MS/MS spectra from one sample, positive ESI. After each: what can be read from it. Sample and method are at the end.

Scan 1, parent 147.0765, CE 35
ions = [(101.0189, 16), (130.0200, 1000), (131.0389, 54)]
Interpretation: Tentative composition C5H11N2O3+. This scan alone may not settle the call. Much of the strong signal is not assigned to this ion. RT = 5.9 min

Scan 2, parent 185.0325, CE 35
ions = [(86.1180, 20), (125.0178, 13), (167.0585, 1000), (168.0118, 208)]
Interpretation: Ion formula C5H10KN2O3+; adduct and structure open. Another ion of the same compound would help confirm this. Much of the strong signal is not assigned to this ion. RT = 5.9 min

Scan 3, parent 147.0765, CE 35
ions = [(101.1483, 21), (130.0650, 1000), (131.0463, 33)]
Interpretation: Tentative composition C5H11N2O3+. This scan alone may not settle the call. Much of the strong signal is not assigned to this ion. RT = 5.9 min

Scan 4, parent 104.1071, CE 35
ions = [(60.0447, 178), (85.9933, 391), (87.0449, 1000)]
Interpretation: Ion formula C5H14NO+; adduct and structure open. This scan alone may not settle the call. Much of the strong signal is not assigned to this ion. RT = 5.9 min

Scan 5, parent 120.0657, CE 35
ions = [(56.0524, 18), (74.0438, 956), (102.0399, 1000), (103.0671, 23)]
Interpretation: Tentative composition C4H10NO3+. This scan alone may not settle the call. Much of the strong signal is not assigned to this ion. RT = 5.9 min

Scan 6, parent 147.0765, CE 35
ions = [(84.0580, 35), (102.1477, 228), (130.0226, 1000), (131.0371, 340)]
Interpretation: Tentative composition C5H11N2O3+. This scan alone may not settle the call. Much of the strong signal is not assigned to this ion. RT = 5.9 min

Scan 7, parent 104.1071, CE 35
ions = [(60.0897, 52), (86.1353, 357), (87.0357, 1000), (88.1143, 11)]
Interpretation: Tentative composition C5H14NO+. This scan alone may not settle the call. Much of the strong signal is not assigned to this ion. RT = 5.9 min

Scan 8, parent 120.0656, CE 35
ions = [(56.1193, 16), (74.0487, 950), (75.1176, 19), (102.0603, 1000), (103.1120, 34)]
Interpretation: Tentative composition C4H10NO3+. Much of the strong signal is not assigned to this ion. RT = 5.9 min

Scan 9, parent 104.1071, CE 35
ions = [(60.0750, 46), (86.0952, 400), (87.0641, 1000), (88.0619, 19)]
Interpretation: Tentative composition C5H14NO+. This scan alone may not settle the call. Much of the strong signal is not assigned to this ion. RT = 6.0 min

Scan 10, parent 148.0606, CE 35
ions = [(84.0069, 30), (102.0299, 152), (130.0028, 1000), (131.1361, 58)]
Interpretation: Ion formula C5H10NO4+; adduct and structure open. This scan alone may not settle the call. Much of the strong signal is not assigned to this ion. RT = 6.0 min

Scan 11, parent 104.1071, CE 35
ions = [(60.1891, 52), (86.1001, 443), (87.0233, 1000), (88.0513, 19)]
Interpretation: Tentative composition C5H14NO+. This scan alone may not settle the call. Much of the strong signal is not assigned to this ion. RT = 6.0 min

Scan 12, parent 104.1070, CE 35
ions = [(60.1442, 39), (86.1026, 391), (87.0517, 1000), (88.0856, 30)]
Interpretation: Ion formula C5H14NO+; adduct and structure open. This scan alone may not settle the call. Much of the strong signal is not assigned to this ion. RT = 6.0 min

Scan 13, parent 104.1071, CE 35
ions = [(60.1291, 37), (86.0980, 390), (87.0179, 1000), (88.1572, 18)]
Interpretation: Tentative composition C5H14NO+. This scan alone may not settle the call. Much of the strong signal is not assigned to this ion. RT = 6.1 min

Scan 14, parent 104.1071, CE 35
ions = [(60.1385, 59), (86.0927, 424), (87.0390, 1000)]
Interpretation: Tentative composition C5H14NO+. This scan alone may not settle the call. Much of the strong signal is not assigned to this ion. RT = 6.1 min

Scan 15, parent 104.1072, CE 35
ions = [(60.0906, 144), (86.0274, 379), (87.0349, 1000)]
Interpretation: Tentative composition C5H14NO+. This scan alone may not settle the call. Much of the strong signal is not assigned to this ion. RT = 6.1 min

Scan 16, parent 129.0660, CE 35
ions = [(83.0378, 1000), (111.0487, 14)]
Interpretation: Tentative composition C5H9N2O2+. RT = 6.4 min

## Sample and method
Listed for the study as a whole: Jatropha curcas, blank sample
Mass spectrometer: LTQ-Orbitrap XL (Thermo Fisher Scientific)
Sample metadata: tissue: fruit; dev stage: stage 3; organism: Jatropha curcas
Dataset: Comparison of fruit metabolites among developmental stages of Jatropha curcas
